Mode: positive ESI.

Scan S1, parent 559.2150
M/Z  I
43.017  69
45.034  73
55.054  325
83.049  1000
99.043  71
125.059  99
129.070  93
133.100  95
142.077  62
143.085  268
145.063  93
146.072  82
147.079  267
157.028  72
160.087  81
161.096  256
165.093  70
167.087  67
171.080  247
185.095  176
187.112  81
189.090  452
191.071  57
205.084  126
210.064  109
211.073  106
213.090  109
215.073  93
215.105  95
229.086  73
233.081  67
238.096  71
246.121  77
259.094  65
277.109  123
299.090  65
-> Ion C27H36NaO11+, likely [M+Na]+ of C27H36O11; structure open. RT = 2.3 min.
Peak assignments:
43.017 = C2H3O+
45.034 = C2H5O+
55.054 = C4H7+
83.049 = C5H7O+
99.043 = C5H7O2+
125.059 = C7H9O2+
129.070 = C10H9+
133.100 = C10H13+
143.085 = C11H11+
145.063 = C8H10NaO+
147.079 = C10H11O+
161.096 = C11H13O+
171.080 = C12H11O+
185.095 = C13H13O+
187.112 = C13H15O+
189.090 = C12H13O2+
191.071 = C11H11O3+
205.084 = C10H14NaO3+
210.064 = C12H11NaO2+•
211.073 = C12H12NaO2+
213.090 = C14H13O2+
215.105 = C14H15O2+
229.086 = C14H13O3+
233.081 = C13H13O4+
259.094 = C13H16NaO4+

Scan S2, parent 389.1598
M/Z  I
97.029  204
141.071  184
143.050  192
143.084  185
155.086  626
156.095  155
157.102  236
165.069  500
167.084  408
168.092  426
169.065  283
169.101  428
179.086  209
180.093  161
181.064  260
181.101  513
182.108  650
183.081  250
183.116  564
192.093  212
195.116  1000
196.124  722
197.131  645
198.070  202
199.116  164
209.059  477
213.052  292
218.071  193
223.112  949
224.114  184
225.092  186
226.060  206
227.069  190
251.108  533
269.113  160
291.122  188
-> Probably not a sample metabolite as such: calcium adduct ion, CaC18H27N3O4+. RT = 2.3 min

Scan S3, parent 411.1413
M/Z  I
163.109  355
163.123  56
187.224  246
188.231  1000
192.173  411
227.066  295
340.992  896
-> Best ion formula, uncertain: C21H24NaO7+. This scan alone may not settle the call. Much of the strong signal is not assigned to this ion. RT = 2.4 min

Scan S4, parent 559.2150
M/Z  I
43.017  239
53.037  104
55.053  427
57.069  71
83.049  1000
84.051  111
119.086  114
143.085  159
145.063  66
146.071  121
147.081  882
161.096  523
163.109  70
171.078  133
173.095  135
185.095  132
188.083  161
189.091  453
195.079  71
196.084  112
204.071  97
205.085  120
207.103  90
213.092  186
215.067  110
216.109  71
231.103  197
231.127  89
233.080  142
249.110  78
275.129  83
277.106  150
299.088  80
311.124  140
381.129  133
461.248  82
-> Ion C27H36NaO11+, likely [M+Na]+ of C27H36O11; structure open. RT = 2.4 min.
Peak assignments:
43.017 = C2H3O+
55.053 = C4H7+
57.069 = C4H9+
83.049 = C5H7O+
119.086 = C9H11+
143.085 = C11H11+
145.063 = C8H10NaO+
146.071 = C10H10O+•
147.081 = C10H11O+
161.096 = C11H13O+
163.109 = C9H16NaO+
171.078 = C10H12NaO+
173.095 = C12H13O+
185.095 = C13H13O+
188.083 = C12H12O2+•
189.091 = C12H13O2+
195.079 = C14H11O+
196.084 = C12H13NaO+•
205.085 = C12H13O3+
215.067 = C11H12NaO3+
233.080 = C13H13O4+
275.129 = C16H19O4+
277.106 = C15H17O5+
299.088 = C15H16NaO5+
311.124 = C17H20NaO4+
381.129 = C20H22NaO6+

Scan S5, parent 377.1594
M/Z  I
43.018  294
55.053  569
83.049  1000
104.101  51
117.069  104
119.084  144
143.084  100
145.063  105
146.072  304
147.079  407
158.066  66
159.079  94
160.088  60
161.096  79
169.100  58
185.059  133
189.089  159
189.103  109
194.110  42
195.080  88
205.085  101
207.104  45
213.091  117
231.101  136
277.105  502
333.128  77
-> Ion C20H25O7+, likely [M+H]+ of C20H24O7; structure open. RT = 2.4 min.
Peak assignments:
43.018 = C2H3O+
83.049 = C5H7O+
117.069 = C9H9+
143.084 = C11H11+
146.072 = C10H10O+•
147.079 = C10H11O+
161.096 = C11H13O+
169.100 = C13H13+
185.059 = C12H9O2+
189.089 = C12H13O2+
195.080 = C14H11O+
205.085 = C12H13O3+
213.091 = C14H13O2+
231.101 = C14H15O3+
277.105 = C15H17O5+

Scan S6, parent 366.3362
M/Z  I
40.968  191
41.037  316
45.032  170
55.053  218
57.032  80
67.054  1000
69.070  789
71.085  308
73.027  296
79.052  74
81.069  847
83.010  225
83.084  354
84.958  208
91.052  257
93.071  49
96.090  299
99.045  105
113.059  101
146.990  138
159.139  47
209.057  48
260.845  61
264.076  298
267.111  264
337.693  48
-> Best ion formula, uncertain: C23H44NO2+. RT = 2.2 min.
Peak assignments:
41.037 = C3H5+
55.053 = C4H7+
57.032 = C3H5O+
67.054 = C5H7+
69.070 = C5H9+
71.085 = C5H11+
73.027 = C3H5O2+
81.069 = C6H9+
113.059 = C6H9O2+

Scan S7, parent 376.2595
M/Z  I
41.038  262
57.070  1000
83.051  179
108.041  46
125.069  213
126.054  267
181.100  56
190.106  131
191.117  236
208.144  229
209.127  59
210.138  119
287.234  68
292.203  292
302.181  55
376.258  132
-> Ion C21H34N3O3+, likely [M+H]+ of C21H33N3O3; structure open. RT = 2.3 min.
Structure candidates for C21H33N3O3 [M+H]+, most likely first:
CC(C)(C)C(=O)Nc1cc(NC(=O)C(C)(C)C)cc(NC(=O)C(C)(C)C)c1 0.43
other 0.57
Peak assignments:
41.038 = C3H5+
57.070 = C4H9+
126.054 = C6H8NO2+
181.100 = C14H13+
191.117 = C11H15N2O+
208.144 = C11H18N3O+
209.127 = C11H17N2O2+
210.138 = C16H18+•
287.234 = C15H31N2O3+ (loss of C6H3N)
376.258 = C21H34N3O3+ precursor

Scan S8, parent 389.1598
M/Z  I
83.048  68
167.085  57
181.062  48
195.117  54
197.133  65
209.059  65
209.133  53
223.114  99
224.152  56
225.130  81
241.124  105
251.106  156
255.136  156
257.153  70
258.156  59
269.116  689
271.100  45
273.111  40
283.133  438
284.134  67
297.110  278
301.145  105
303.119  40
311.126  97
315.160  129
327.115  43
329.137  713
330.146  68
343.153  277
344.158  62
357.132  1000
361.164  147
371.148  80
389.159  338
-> Best ion formula, uncertain: C21H25O7+. This scan alone may not settle the call. RT = 2.3 min.
Peak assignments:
83.048 = C5H7O+
167.085 = C13H11+
195.117 = C15H15+
197.133 = C15H17+
209.059 = C14H9O2+
209.133 = C16H17+
251.106 = C17H15O2+
255.136 = C17H19O2+
257.153 = C17H21O2+
269.116 = C17H17O3+
273.111 = C16H17O4+
283.133 = C18H19O3+
297.110 = C18H17O4+ (loss of C3H8O3)
311.126 = C19H19O4+ (loss of C2H6O3)
315.160 = C19H23O4+ (loss of C2H2O3)
329.137 = C19H21O5+ (loss of C2H4O2)
343.153 = C20H23O5+ (loss of CH2O2)
357.132 = C20H21O6+ (loss of CH4O)
361.164 = C20H25O6+ (loss of CO)
371.148 = C21H23O6+ (loss of H2O)
389.159 = C21H25O7+ precursor

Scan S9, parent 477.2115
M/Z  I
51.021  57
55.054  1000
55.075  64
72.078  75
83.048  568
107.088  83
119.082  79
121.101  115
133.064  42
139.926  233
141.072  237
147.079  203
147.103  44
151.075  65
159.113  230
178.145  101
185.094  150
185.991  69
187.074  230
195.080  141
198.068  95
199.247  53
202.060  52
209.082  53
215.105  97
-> Best ion formula, uncertain: C25H33O9+. RT = 2.4 min.
Peak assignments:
55.054 = C4H7+
121.101 = C9H13+
133.064 = C9H9O+
147.079 = C10H11O+
151.075 = C9H11O2+
185.094 = C13H13O+
187.074 = C12H11O2+
195.080 = C14H11O+
215.105 = C14H15O2+

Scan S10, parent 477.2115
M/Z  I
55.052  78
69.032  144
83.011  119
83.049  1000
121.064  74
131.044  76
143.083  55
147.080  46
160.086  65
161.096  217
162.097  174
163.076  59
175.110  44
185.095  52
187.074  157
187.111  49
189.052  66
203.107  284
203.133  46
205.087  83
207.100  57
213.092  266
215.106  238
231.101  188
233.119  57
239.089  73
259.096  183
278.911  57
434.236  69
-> Best ion formula, uncertain: C25H33O9+. RT = 2.4 min.
Peak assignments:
69.032 = C4H5O+
83.049 = C5H7O+
121.064 = C8H9O+
147.080 = C10H11O+
161.096 = C11H13O+
175.110 = C12H15O+
185.095 = C13H13O+
187.074 = C12H11O2+
187.111 = C13H15O+
203.107 = C13H15O2+
205.087 = C12H13O3+
207.100 = C12H15O3+
213.092 = C14H13O2+
215.106 = C14H15O2+
231.101 = C14H15O3+
239.089 = C12H15O5+
259.096 = C15H15O4+

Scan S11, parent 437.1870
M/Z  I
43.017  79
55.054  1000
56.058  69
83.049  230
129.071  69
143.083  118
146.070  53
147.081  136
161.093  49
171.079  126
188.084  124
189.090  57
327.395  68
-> Small ions: 146.070 C8H8N3+, 55.054 C4H7+, 43.017 C2H3O+. RT = 2.4 min

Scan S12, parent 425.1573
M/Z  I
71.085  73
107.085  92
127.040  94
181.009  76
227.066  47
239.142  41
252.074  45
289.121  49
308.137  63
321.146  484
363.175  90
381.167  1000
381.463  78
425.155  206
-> Best ion formula, uncertain: C22H26NaO7+. This scan alone may not settle the call. RT = 2.3 min.
Peak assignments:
71.085 = C5H11+
107.085 = C8H11+
181.009 = C6H6NaO5+
227.066 = C12H12NaO3+
239.142 = C17H19O+
381.167 = C21H26NaO5+ (loss of CO2)
425.155 = C22H26NaO7+ precursor

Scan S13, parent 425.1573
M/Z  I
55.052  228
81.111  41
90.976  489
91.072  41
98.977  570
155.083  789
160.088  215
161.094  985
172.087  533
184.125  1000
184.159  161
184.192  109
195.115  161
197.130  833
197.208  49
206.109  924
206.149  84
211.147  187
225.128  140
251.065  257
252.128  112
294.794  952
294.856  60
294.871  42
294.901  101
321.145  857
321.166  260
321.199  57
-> Best ion formula, uncertain: C22H26NaO7+. RT = 2.3 min.
Peak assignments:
160.088 = C11H12O+•
161.094 = C9H14NaO+
172.087 = C12H12O+•
184.125 = C14H16+•
206.109 = C16H14+•
211.147 = C16H19+
225.128 = C16H17O+
321.145 = C19H22NaO3+

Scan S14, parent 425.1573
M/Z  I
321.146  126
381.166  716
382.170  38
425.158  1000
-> Best ion formula, uncertain: C22H26NaO7+. This scan alone may not settle the call. RT = 2.3 min.
Peak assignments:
381.166 = C21H26NaO5+ (loss of CO2)
425.158 = C22H26NaO7+ precursor

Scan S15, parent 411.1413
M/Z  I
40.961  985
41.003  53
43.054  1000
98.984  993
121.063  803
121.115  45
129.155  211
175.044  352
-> Best ion formula, uncertain: C21H24NaO7+. RT = 2.4 min.
Structure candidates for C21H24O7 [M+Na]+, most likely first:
COc1ccc(C(C)=O)cc1COC(=O)Cc1cc(OC)c(OC)c(OC)c1 0.14
other 0.86
Peak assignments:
41.003 = C2HO+
43.054 = C3H7+
121.063 = C6H10NaO+

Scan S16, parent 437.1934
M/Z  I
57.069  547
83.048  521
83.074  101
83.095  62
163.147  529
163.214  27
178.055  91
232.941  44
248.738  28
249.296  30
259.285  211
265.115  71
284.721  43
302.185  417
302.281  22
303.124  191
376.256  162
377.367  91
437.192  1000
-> Best ion formula, uncertain: C24H30NaO6+. This scan alone may not settle the call. RT = 2.3 min.
Peak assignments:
57.069 = C4H9+
83.048 = C5H7O+
163.147 = C12H19+
303.124 = C17H19O5+
437.192 = C24H30NaO6+ precursor

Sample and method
Species: Thapsia garganica
Preparation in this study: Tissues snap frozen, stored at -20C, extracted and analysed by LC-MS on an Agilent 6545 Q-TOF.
Title: Thapsia Chemical Defense
